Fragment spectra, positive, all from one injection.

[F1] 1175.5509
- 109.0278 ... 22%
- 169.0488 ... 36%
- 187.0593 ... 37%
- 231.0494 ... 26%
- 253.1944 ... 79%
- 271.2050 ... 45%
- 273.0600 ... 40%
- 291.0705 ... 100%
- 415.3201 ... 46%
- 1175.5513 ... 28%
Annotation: Best ion formula, uncertain: C54H88NaO26+. Another ion of the same compound would help confirm this. Confidence 0.57. It comes off at 290 s.

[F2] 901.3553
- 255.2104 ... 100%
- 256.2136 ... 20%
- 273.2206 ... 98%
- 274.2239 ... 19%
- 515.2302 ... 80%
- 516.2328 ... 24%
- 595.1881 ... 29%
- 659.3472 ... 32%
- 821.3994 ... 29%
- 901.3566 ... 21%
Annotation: Losses from the precursor: SO3 to 821.3994. Formula: undetermined. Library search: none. It comes off at 260 s.

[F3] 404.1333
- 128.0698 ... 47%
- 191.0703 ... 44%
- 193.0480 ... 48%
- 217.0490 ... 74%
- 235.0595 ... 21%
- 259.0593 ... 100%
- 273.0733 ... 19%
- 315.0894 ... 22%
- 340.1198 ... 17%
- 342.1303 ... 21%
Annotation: Best ion formula, uncertain: C20H22NO8+. Confidence 0.77. It comes off at 208 s.

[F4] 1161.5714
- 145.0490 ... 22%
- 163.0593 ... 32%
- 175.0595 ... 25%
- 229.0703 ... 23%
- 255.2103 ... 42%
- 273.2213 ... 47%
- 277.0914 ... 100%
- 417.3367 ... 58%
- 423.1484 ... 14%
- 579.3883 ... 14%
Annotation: Best ion formula, uncertain: C56H89O25+. Confidence 0.79. It comes off at 288 s.

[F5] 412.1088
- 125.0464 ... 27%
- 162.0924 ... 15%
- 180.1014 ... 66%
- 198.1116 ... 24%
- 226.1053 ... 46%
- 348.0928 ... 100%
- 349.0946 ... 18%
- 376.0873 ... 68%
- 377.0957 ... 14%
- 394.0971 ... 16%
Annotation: Losses from the precursor: H2O to 394.0971, 2 H2O to 376.0873, CH2O2 + H2O to 348.0928. Formula: undetermined. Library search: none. It comes off at 197 s.

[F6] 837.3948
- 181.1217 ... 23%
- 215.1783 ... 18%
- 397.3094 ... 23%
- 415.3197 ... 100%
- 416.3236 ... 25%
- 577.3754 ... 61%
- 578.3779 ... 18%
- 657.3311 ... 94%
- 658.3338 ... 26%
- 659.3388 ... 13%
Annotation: Losses from the precursor: C6H12O6 to 657.3311. Formula: undetermined. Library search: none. It comes off at 261 s.

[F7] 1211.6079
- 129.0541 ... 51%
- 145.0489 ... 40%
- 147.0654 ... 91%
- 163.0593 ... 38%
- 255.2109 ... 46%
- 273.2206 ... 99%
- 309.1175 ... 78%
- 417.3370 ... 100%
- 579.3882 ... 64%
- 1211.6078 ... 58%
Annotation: [M+H]+ of C57H94O27; a weak lead is Melongoside L, CC1CCC2(OC1)OC1CC3C4CCC5CC(OC6OC(CO)C(O)C(OC7OC(C)C(OC8OC(CO)C(O)C(O)C8O)C(O)C7O)C6OC6OC(CO)C(OC7OC(CO)C(O)C(O)C7O)C(O)C6O)CCC5(C)C4CCC3(C)C1C2C or something close to it. Likely class: Steroids and steroid derivatives. Confidence 0.52. It comes off at 277 s.

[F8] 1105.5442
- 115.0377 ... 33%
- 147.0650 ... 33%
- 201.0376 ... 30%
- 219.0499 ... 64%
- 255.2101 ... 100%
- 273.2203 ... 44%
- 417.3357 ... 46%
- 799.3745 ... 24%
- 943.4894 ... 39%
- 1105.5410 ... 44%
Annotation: Losses from the precursor: C6H10O5 to 943.4894. Best ion formula, uncertain: C53H85O24+. Likely class: Steroids and steroid derivatives. Confidence 0.70. It comes off at 290 s.

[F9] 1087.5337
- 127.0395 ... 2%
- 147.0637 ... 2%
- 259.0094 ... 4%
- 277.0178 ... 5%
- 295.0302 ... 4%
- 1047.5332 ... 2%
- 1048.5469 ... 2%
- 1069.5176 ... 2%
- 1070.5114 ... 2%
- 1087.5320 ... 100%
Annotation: Losses from the precursor: NH3 to 1070.5114, H2O to 1069.5176. Formula: undetermined. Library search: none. It comes off at 256 s.

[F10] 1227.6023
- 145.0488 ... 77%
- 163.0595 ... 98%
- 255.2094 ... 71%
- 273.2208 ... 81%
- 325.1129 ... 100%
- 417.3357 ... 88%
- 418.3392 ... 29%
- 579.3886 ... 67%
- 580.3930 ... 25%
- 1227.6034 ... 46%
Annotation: [M+H-H2O]+ of C57H96O29; a weak lead is CC(CCC1(O)OC2CC3C4CCC5CC(OC6OC(CO)C(OC7OC(CO)C(O)C(OC8OC(CO)C(O)C(O)C8O)C7OC7OC(CO)C(O)C(O)C7O)C(O)C6O)CCC5(C)C4CCC3(C)C2C1C)COC1OC(CO)C(O)C(O)C1O or something close to it. Likely class: Steroids and steroid derivatives. Confidence 0.52. It comes off at 264 s.

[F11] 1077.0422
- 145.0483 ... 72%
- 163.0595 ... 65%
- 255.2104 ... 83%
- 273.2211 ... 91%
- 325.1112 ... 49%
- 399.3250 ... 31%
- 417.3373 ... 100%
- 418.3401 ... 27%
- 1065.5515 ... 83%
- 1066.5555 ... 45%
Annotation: Best ion formula, uncertain: C69H136NO6+. The selected precursor is its M+2 isotope peak. It comes off at 268 s.

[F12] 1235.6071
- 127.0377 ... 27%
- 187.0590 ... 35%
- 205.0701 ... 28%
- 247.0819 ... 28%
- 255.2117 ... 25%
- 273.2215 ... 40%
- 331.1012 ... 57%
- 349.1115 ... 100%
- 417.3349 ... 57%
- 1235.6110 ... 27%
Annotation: Best ion formula, uncertain: C59H95O27+. Confidence 0.55. It comes off at 294 s.
Possible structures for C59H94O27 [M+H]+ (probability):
CC(=O)OCC1OC(OC2CCC3(C)C(=CCC4C3CCC3(C)C4CC4OC(CCC(C)COC5OC(CO)C(O)C(O)C5O)=C(C)C43)C2)C(OC2OC(C)C(O)C(O)C2O)C(OC2OC(C)C(OC3OC(CO)C(O)C(O)C3O)C(O)C2O)C1O (0.32)
something else (0.68)

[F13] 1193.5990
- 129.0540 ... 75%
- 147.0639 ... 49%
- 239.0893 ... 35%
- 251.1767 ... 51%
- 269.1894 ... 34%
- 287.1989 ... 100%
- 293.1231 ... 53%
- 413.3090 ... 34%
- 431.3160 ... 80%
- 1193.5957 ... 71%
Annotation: Best ion formula, uncertain: C57H93O26+. Likely class: Steroids and steroid derivatives. Confidence 0.83. It comes off at 259 s.

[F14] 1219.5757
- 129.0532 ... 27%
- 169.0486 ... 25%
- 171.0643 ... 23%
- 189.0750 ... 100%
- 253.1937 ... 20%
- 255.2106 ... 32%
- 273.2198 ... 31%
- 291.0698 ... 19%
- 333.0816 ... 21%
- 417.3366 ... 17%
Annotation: Best ion formula, uncertain: C58H91O27+. Confidence 0.51. It comes off at 302 s.

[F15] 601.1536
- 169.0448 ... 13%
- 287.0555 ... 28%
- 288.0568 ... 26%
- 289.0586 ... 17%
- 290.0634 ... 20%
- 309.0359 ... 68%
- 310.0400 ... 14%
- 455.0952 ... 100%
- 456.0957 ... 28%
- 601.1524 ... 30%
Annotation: Losses from the precursor: C6H10O4 to 455.0952. Ion C27H30NaO14+, likely [M+Na]+ of C27H30O14; structure open. Confidence 0.78. It comes off at 237 s.

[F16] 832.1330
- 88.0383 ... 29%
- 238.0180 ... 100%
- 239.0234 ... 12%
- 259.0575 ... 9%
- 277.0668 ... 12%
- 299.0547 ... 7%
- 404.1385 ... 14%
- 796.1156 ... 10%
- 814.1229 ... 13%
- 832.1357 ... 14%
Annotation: Losses from the precursor: H2O to 814.1229. Low-mass fragments fit 88.0383 C3H6NO2+. Formula: undetermined. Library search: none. It comes off at 216 s.

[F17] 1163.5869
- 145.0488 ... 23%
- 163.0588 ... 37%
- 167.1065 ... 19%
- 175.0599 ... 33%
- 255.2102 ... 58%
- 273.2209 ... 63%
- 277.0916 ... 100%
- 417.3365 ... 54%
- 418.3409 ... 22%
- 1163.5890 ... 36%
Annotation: Best ion formula, uncertain: C56H91O25+. Confidence 0.71. It comes off at 291 s.

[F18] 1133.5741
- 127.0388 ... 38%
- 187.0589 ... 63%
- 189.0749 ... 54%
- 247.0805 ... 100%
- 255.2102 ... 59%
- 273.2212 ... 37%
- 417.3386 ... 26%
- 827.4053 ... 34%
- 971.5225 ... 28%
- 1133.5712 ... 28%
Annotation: Losses from the precursor: C6H10O5 to 971.5225. Best ion formula, uncertain: C55H89O24+. Confidence 0.56. It comes off at 299 s.
Possible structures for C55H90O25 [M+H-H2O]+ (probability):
Tribulosin, CC1CCC2(OC1)OC1CC3C4CCC5CC(OC6OC(CO)C(OC7OC(CO)C(O)C(OC8OCC(O)C(O)C8O)C7OC7OCC(O)C(O)C7O)C(O)C6OC6OC(C)C(O)C(O)C6O)CCC5(C)C4CCC3(C)C1C2C (0.19)
something else (0.81)

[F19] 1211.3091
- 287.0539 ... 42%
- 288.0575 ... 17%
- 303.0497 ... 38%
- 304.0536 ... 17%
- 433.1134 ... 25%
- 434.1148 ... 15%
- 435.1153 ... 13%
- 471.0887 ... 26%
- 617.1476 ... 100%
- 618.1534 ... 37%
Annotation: Ion formula C54H60NaO30+; adduct and structure open. Another ion of the same compound would help confirm this. Confidence 0.97. It comes off at 226 s.

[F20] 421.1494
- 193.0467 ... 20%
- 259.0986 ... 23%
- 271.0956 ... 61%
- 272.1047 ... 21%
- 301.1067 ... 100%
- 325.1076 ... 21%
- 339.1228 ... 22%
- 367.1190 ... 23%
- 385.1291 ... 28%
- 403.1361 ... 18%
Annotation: Losses from the precursor: H2O to 403.1361, 2 H2O to 385.1291, 3 H2O to 367.1190, C6H10O5 to 259.0986. Candidate ion formulas, none certain: C22H21N4O5+ 0.40. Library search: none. It comes off at 202 s.

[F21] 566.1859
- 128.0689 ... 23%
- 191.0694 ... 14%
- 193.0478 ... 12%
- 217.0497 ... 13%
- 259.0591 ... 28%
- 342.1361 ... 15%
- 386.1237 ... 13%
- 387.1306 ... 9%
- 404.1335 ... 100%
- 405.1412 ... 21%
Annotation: Losses from the precursor: C6H10O5 to 404.1335, C6H12O6 to 386.1237. Candidate ion formulas, none certain: C26H32NO13+ 0.48. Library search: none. It comes off at 188 s.

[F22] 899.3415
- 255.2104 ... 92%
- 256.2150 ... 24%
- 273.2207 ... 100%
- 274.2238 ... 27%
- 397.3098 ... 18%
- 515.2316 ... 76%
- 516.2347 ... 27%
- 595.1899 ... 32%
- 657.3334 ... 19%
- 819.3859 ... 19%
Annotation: Losses from the precursor: SO3 to 819.3859. Formula: undetermined. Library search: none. It comes off at 259 s.

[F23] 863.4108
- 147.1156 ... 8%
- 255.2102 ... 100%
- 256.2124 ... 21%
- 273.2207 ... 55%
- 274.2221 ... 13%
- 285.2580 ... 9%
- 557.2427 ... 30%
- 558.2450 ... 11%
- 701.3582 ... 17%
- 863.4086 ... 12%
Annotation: Losses from the precursor: C6H10O5 to 701.3582. Best ion formula, uncertain: C42H64NaO17+. A better scan would help confirm this. Confidence 0.64. It comes off at 303 s.

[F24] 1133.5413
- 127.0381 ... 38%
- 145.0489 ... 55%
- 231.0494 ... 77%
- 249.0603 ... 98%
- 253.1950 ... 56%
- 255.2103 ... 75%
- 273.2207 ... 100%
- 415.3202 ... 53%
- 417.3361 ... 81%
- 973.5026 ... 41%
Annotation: Best ion formula, uncertain: C54H85O25+. Confidence 0.78. It comes off at 283 s.

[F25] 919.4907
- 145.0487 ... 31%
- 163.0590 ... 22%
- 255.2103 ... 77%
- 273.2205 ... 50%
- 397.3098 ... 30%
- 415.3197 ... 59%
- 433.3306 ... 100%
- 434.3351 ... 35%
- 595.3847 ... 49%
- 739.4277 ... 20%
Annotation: Losses from the precursor: C6H12O6 to 739.4277, C12H20O10 to 595.3847. Ion C45H75O19+, likely [M+H]+ of C45H74O19; structure open. Likely class: Steroids and steroid derivatives. Confidence 0.84. It comes off at 307 s.

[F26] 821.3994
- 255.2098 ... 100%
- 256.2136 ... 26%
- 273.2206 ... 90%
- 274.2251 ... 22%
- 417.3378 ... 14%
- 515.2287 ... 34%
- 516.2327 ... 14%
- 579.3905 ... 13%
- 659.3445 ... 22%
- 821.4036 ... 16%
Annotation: Losses from the precursor: C6H10O5 to 659.3445. Ion C39H65O16S+, likely [M+H]+ of C39H64O16S; structure open. Confidence 0.81. It comes off at 271 s.

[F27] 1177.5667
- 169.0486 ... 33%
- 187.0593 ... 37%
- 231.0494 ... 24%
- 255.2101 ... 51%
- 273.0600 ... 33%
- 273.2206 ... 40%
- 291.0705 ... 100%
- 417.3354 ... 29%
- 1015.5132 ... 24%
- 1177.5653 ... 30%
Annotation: Losses from the precursor: C6H10O5 to 1015.5132. Best ion formula, uncertain: C56H89O26+. Confidence 0.56. It comes off at 292 s.
Possible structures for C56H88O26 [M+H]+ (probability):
Herniariasaponin 2, CC(=O)OC1CC2(C)C(CCC3(C)C2CC=C2C4CC(C)(C)CCC4(C(=O)OC4OC(COC5OC(CO)C(OC6OC(C)C(O)C(O)C6O)C(O)C5O)C(O)C(O)C4OC4OC(CO)C(O)C(O)C4O)CCC23C)C(C)(C(=O)O)C1O (0.06)
CC(=O)OCC1OC(OC2C(OC(=O)C34CCC(C)(C)CC3C3=CCC5C6(C)CC(O)C(O)C(C)(C(=O)O)C6CCC5(C)C3(C)CC4)OC(COC3OC(CO)C(OC4OC(C)C(O)C(O)C4O)C(O)C3O)C(O)C2O)C(O)C(O)C1O (0.04)
something else (0.90)

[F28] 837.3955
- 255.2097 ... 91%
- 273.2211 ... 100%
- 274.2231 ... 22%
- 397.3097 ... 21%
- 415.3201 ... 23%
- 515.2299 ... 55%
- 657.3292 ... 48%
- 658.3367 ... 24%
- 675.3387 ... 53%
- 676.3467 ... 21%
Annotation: Losses from the precursor: C6H10O5 to 675.3387, C6H12O6 to 657.3292. Formula: undetermined. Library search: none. It comes off at 300 s.

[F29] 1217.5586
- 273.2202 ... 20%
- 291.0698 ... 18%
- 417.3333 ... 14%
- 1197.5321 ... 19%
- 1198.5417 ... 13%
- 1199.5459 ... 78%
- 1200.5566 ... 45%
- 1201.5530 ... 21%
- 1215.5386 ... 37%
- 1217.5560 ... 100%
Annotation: Losses from the precursor: H2O to 1199.5459. Best ion formula, uncertain: C56H90NaO27+. Another ion of the same compound would help confirm this. Confidence 0.79. It comes off at 293 s.

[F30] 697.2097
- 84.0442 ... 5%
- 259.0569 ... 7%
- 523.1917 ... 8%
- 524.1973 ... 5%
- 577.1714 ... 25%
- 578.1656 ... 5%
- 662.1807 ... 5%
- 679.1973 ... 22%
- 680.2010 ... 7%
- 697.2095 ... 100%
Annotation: Losses from the precursor: H2O to 679.1973. Best ion formula, uncertain: C33H38NaO15+. Confidence 0.55. It comes off at 191 s.

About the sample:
Source given for the study: food metagenome
Mass spectrometer: maXis
Preparation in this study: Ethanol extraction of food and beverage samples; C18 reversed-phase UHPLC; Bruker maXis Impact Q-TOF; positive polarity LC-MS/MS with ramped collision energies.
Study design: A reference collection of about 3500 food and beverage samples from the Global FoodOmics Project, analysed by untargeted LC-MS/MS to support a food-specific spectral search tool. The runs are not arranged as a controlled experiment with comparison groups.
This injection: extract: ethanol; material: food and beverage; method: C18 RP-UHPLC, Bruker maXis Impact Q-TOF, positive mode LC-MS/MS
Study: Global Foodomics dataset 3500
Tags: food
MassIVE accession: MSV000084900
